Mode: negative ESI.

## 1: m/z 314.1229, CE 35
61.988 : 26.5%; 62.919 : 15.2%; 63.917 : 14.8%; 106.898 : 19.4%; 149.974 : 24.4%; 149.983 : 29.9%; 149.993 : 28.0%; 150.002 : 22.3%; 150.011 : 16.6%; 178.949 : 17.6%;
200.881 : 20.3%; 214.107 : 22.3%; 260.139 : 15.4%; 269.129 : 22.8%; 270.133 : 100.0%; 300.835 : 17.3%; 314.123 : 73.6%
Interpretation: Precursor loses CO2 to 270.133. Ion formula C17H17N2O4-; adduct and structure open. What was isolated is the M+1 isotope of that ion. RT = 559 s

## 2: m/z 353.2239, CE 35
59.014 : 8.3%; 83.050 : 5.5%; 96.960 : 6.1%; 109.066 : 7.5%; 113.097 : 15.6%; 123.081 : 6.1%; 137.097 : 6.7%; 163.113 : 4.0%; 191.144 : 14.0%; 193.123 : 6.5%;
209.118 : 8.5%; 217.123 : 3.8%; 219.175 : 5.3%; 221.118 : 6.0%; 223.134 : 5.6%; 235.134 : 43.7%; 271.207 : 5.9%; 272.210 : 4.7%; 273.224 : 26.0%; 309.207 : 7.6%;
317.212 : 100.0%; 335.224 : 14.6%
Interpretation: No annotation. The spectrum may be mixed. RT = 565 s

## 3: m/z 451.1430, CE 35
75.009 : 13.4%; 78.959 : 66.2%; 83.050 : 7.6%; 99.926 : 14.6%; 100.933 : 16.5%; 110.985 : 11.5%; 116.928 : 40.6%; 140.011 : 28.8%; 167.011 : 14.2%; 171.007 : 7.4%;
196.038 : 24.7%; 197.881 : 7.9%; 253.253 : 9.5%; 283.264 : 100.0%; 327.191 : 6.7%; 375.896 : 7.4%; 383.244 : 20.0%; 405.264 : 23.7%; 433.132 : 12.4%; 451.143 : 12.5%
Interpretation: Precursor loses H2O to 433.132. RT = 565 s

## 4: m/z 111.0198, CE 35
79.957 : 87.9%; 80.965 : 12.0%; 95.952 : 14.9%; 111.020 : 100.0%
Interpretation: Reads as inorganic or metal-containing ion. Estimated probability 0.80. RT = 561 s

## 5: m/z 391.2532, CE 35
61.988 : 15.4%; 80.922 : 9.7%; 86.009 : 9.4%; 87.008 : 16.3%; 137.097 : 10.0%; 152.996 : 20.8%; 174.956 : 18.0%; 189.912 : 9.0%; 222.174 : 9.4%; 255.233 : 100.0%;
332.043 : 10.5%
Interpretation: Ion formula probably C19H36NO7-. What was isolated is the M+1 isotope of that ion. Estimated probability 0.86. RT = 560 s

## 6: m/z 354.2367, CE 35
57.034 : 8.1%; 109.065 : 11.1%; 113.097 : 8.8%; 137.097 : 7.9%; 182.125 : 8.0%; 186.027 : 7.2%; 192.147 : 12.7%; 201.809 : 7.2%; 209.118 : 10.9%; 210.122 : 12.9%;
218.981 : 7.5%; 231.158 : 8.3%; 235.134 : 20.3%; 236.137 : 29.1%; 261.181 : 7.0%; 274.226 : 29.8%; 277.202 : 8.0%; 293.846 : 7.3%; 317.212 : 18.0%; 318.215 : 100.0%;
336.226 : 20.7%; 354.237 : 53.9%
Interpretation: Precursor loses H2O to 336.226, 2 H2O to 318.215. Ion formula C20H33O5-; adduct and structure open. What was isolated is the M+1 isotope of that ion. RT = 567 s

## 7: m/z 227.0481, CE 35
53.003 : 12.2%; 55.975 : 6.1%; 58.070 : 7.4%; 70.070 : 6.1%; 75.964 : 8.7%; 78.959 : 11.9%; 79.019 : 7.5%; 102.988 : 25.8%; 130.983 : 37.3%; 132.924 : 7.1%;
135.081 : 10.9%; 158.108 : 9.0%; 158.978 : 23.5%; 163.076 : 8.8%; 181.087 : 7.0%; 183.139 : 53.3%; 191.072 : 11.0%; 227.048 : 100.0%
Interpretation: Precursor loses HCl to 191.072. RT = 571 s

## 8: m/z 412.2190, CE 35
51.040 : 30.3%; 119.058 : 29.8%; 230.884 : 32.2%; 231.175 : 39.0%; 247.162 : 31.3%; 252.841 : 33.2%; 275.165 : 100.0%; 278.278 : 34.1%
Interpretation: Ion formula probably C21H33ClN3O3-. What was isolated is the M+2 isotope of that ion. Estimated probability 0.74. RT = 570 s

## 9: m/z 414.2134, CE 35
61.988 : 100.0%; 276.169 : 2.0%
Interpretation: Ion formula probably C20H32NO8-. Estimated probability 0.79. RT = 565 s

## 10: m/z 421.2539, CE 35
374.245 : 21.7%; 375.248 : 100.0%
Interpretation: Precursor loses CH2O2 to 375.248. Ion formula C22H34N3O5-; adduct and structure open. What was isolated is the M+1 isotope of that ion. RT = 568 s

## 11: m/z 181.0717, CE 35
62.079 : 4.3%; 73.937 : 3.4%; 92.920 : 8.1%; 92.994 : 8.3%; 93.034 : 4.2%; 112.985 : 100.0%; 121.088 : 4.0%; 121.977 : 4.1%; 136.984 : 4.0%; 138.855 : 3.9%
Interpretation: Ion formula probably C6H13O6-. Some main peaks are unassigned, so the spectrum may be mixed. RT = 566 s

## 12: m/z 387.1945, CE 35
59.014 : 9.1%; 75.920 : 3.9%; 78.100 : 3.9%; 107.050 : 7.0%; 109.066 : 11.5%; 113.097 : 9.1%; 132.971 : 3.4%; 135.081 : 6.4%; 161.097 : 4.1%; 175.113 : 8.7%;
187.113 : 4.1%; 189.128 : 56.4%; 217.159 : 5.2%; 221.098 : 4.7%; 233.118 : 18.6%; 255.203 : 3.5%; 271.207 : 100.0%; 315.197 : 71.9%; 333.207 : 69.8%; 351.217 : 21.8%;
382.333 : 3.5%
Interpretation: Precursor loses HCl to 351.217. Likely Prostaglandin E2, CCCCCC(O)C=CC1C(O)CC(=O)C1CC=CCCCC(=O)O or a close isomer (C20H32O5, [M+Cl]-). Class: Fatty Acyls. Estimated probability 0.82. RT = 564 s.
Possible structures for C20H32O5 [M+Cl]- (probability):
  Prostaglandin E2, CCCCCC(O)C=CC1C(O)CC(=O)C1CC=CCCCC(=O)O, p=0.45
  Prostaglandin H2, CCCCCC(O)C=CC1C2CC(OO2)C1CC=CCCCC(=O)O, p=0.05
  other, p=0.50

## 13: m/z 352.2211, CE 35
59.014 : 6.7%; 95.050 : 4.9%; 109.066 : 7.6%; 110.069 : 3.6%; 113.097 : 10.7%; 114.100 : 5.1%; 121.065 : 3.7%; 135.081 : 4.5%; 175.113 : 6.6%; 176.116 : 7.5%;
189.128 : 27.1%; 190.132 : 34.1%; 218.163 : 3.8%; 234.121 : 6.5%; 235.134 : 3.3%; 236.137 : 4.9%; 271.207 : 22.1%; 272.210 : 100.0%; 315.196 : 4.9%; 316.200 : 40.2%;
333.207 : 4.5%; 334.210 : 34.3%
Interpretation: Precursor loses H2O to 334.210, 2 H2O to 316.200. Ion formula C20H31O5-; adduct and structure open. What was isolated is the M+1 isotope of that ion. RT = 562 s

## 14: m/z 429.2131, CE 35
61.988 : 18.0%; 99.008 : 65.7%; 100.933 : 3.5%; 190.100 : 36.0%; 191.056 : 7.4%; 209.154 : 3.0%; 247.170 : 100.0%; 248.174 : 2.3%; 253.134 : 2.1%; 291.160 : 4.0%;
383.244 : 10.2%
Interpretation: Ion formula probably C21H33O9-. Estimated probability 0.83. RT = 567 s

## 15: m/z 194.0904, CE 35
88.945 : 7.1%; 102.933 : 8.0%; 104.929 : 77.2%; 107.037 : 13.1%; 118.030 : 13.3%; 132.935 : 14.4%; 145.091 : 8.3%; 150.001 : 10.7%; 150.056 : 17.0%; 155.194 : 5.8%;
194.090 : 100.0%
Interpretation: Ion formula probably C11H13O3-. What was isolated is the M+1 isotope of that ion. RT = 560 s

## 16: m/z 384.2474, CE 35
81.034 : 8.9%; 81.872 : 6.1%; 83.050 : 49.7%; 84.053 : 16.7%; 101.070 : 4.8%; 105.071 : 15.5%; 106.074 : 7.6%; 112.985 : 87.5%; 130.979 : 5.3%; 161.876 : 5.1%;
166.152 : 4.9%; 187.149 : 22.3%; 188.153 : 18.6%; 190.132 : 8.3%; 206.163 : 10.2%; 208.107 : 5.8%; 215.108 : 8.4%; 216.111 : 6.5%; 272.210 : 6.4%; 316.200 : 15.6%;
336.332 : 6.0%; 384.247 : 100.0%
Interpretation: Ion formula C21H35O6-; adduct and structure open. What was isolated is the M+1 isotope of that ion. RT = 560 s

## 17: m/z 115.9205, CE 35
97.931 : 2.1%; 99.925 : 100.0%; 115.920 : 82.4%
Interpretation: Reads as inorganic or metal-containing ion. This scan alone may not settle the call. Estimated probability 0.78. RT = 566 s

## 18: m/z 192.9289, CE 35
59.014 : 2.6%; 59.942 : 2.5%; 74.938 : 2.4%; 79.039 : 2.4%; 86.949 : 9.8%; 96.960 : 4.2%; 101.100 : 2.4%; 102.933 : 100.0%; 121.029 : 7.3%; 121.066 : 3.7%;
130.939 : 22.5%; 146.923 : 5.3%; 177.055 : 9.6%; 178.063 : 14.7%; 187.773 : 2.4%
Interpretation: Reads as inorganic or metal-containing ion. Estimated probability 0.80. The spectrum may be mixed. RT = 560 s

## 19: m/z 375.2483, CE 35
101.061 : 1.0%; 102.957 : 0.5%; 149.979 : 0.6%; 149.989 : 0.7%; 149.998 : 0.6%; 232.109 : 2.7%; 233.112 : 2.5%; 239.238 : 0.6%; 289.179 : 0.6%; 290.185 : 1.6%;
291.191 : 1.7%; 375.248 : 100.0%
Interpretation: Ion formula probably C21H32N3O3-. What was isolated is the M+1 isotope of that ion. RT = 569 s

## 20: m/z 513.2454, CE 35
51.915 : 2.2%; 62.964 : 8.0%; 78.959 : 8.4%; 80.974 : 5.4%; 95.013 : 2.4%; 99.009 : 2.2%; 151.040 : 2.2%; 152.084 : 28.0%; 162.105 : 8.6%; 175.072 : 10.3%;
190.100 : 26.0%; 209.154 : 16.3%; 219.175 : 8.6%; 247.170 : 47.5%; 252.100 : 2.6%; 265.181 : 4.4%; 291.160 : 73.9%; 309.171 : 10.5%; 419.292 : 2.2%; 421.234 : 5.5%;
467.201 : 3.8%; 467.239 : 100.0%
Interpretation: Precursor loses CH2O2 to 467.239. Ion formula probably C24H37N2O10-. Estimated probability 0.51. RT = 567 s

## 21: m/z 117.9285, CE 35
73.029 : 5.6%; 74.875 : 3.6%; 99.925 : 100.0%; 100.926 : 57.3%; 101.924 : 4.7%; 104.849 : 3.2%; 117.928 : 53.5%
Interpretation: Reads as inorganic or metal-containing ion. Estimated probability 0.80. RT = 571 s

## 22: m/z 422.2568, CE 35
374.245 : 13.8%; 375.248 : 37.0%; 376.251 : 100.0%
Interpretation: Precursor loses CH2O2 to 376.251. Ion formula probably C22H34N3O5-. What was isolated is the M+2 isotope of that ion. RT = 569 s

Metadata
Organism or sample type: Homo sapiens
Acquired on: Thermo Fusion Tribrid Orbitrap
Run details: clinical group: ulcerative colitis; material: colon biopsy; treatment: before FMT-AID; chromatography: Reversed phase; ACQUITY UPLC CSH C18 (100 x 1 mm, 1.7 um); sample source: Biopsy; factor: Pre-FMT
Study: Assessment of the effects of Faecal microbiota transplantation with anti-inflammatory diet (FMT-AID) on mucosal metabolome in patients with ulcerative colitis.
